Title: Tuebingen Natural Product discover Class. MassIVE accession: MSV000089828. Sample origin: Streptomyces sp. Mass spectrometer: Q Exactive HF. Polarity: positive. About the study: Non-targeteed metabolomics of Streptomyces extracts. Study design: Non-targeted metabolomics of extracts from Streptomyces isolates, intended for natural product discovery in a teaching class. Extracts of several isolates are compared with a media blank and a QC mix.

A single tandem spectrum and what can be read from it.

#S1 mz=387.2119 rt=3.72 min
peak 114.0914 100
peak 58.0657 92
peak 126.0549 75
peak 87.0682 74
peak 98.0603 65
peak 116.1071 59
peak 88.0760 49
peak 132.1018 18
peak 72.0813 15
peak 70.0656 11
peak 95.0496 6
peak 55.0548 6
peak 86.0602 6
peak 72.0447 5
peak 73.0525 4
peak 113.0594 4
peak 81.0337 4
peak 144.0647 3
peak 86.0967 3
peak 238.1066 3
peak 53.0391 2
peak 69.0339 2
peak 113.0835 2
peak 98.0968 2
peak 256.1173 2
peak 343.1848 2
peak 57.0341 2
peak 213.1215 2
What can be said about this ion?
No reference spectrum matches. No formula scored well. Fragments with one fitting formula: 132.1018 C6H14NO2+, 126.0549 C6H8NO2+, 116.1071 C6H14NO+, 114.0914 C6H12NO+, 98.0603 C5H8NO+, 95.0496 C6H7O+, 88.0760 C4H10NO+, 86.0602 C4H8NO+, 72.0813 C4H10N+, 70.0656 C4H8N+.
